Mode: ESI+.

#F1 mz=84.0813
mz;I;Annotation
84.0813;1.000;precursor
56.0502;0.326;C3H6N+ loss of C2H4
69.0579;0.039;
82.0657;0.029;
67.0549;0.014;C5H7+ loss of NH3
Interpretation: C5H10N+; most likely C5H9N as [M+H]+. No structure assigned. Confidence 0.73. Retention time: 4.6 min.
Chance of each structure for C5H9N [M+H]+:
  Pentanenitrile, CCCCC#N (0.13)
  N-ethylcyclopropen-1-amine, CCNC1=CC1 (0.04)
  other (0.83)

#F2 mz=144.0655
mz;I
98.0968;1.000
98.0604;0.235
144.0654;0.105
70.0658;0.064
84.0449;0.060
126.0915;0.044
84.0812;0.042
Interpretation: C6H10NO3+; most likely C6H9NO3 as [M+H]+. No structure assigned. Retention time: 4.6 min.

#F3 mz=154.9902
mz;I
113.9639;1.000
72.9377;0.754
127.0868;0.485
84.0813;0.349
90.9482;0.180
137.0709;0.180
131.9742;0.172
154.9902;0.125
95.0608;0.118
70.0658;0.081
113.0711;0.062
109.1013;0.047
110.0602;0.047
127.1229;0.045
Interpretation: Likely iron adduct ion: FeC4H7N2O+. Confidence 0.90. Retention time: 4.7 min.

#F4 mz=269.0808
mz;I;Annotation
269.0807;1.000;precursor
213.0912;0.105;C14H13O2+ loss of C2O2
251.2002;0.105;
254.0573;0.085;C15H10O4+•
253.0501;0.078;C15H9O4+ loss of CH4
226.0619;0.068;C14H10O3+•
237.0548;0.067;C15H9O3+ loss of CH4O
95.0859;0.066;
81.0704;0.058;
79.0547;0.053;C6H7+ loss of C10H6O4
57.0706;0.045;
93.0702;0.045;
91.0548;0.043;C7H7+ loss of C9H6O4
67.0547;0.042;C5H7+
109.1017;0.039;
107.0494;0.037;C7H7O+ loss of C9H6O3
83.0861;0.037;
233.1884;0.028;
235.0856;0.026;
56.9494;0.023;
Interpretation: [M+H]+ of C16H12O4; best candidate, uncertain: Formononetin, COc1ccc(-c2coc3cc(O)ccc3c2=O)cc1. Likely class: Isoflavonoids. Confidence 0.50. Retention time: 4.7 min.
Chance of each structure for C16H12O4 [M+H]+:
  Formononetin, COc1ccc(-c2coc3cc(O)ccc3c2=O)cc1 (0.50)
  isoformononetin, COc1ccc2c(=O)c(-c3ccc(O)cc3)coc2c1 (0.05)
  other (0.45)

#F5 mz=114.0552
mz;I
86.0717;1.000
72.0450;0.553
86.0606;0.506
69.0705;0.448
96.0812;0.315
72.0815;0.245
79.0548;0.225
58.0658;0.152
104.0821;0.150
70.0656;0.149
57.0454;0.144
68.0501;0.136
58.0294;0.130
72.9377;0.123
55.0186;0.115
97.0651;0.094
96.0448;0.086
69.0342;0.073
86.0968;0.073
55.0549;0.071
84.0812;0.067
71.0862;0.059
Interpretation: C5H8NO2+; most likely C5H7NO2 as [M+H]+. No structure assigned. Retention time: 4.7 min.

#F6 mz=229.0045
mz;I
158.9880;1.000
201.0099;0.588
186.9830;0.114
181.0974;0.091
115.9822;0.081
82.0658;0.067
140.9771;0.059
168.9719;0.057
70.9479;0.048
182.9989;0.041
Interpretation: Precursor loses CO to 201.0099. Retention time: 4.7 min.

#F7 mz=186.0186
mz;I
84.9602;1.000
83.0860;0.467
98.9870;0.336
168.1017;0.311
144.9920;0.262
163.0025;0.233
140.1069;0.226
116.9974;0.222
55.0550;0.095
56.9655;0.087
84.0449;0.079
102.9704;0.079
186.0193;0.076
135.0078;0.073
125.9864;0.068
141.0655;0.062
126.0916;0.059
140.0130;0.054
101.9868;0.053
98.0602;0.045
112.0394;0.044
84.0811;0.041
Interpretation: Unassigned. Retention time: 4.7 min.

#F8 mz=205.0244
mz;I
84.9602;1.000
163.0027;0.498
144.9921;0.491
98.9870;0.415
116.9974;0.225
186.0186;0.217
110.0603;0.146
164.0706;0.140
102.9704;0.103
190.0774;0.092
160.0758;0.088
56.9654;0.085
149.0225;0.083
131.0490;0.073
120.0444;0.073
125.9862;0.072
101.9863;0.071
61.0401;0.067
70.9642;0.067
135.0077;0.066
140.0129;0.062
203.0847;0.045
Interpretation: Likely calcium adduct ion: CaC3H9N4O4+. Confidence 0.78. Retention time: 4.7 min.

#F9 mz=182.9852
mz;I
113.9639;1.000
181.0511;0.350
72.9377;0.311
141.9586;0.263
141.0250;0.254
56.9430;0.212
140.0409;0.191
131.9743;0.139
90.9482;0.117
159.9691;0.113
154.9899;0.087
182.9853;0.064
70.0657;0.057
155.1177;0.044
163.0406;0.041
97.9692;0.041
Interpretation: Likely iron adduct ion: FeC5H7N2O2+. Confidence 0.91. Retention time: 4.8 min.

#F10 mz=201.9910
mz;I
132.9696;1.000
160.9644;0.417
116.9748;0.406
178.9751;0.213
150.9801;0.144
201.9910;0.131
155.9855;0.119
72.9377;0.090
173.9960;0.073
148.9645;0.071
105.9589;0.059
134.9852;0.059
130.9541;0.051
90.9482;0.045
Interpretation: Likely inorganic or metal-containing ion. Confidence 0.80. Retention time: 4.8 min.

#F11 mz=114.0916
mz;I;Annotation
114.0915;1.000;precursor
86.0717;0.164;
86.0605;0.092;C4H8NO+ loss of C2H4
72.0450;0.089;C3H6NO+ loss of C3H6
69.0705;0.064;C5H9+ loss of CH3NO
96.0813;0.045;C6H10N+ loss of H2O
72.0814;0.040;C4H10N+ loss of C2H2O
79.0548;0.034;C6H7+ loss of H2O + NH3
57.0455;0.024;
68.0501;0.023;C4H6N+ loss of C2H6O
70.0659;0.023;C4H8N+ loss of C2H4O
104.0821;0.022;
58.0659;0.022;C3H8N+ loss of C3H4O
58.0295;0.021;C2H4NO+ loss of C4H8
72.9376;0.020;
55.0186;0.018;C3H3O+ loss of C3H9N
96.0448;0.018;
97.0652;0.014;C6H9O+ loss of NH3
86.0968;0.012;C5H12N+ loss of CO
69.0341;0.010;C4H5O+ loss of C2H7N
71.0861;0.010;C5H11+ loss of HNCO
Interpretation: Ion formula C6H12NO+; adduct and structure open. Confidence 0.98. Retention time: 4.8 min.
Chance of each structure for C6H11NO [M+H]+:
  2,3,4,5-tetrahydro-1H-azepin-7-ol, OC1=CCCCCN1 (0.05)
  2-iminohexanal, CCCCC(=N)C=O (0.05)
  other (0.90)

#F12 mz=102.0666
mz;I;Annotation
61.0403;1.000;
85.0290;0.118;
56.0502;0.085;
57.0706;0.065;
84.0449;0.064;
60.0450;0.059;C2H6NO+ loss of CH2N2
74.0605;0.046;
84.0810;0.044;
74.0243;0.041;
Interpretation: Best ion formula, uncertain: C3H8N3O+. Confidence 0.84. Retention time: 4.8 min.

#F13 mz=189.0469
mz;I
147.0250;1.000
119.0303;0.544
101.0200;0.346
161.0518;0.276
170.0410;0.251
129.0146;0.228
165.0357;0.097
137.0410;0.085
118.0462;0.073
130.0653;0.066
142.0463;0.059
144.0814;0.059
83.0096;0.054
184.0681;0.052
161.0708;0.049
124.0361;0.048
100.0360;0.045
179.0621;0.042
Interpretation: Precursor loses CO to 161.0518. Low-mass fragments fit 130.0653 C9H8N+. Retention time: 4.8 min.

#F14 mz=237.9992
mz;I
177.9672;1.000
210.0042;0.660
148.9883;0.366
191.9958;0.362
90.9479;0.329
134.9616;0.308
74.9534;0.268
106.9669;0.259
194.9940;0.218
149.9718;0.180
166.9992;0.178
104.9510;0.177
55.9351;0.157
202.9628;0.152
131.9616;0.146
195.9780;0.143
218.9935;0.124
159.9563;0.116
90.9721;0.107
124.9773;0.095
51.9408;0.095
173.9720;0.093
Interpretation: Likely inorganic or metal-containing ion. Confidence 0.80. Retention time: 4.8 min.

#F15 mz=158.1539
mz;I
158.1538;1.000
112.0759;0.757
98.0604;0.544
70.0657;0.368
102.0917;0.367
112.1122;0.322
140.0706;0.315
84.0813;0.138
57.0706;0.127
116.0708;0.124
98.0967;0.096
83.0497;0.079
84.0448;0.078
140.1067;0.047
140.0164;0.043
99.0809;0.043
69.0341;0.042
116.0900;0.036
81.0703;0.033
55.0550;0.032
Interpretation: C9H20NO+; most likely C9H19NO as [M+H]+. No structure assigned. Retention time: 4.9 min.

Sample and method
MS platform: Q Exactive Plus
Preparation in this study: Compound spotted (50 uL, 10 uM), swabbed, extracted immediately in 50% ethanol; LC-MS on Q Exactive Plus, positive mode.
Material: carnitine standard
Run type: standard
Method: positive mode, Q Exactive Plus
Study: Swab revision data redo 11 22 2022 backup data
Keywords: mass spectrometry, Carnitine, Cyclobenzaprine, Hydroxybupropion, Phenylacetyl L-glutamine
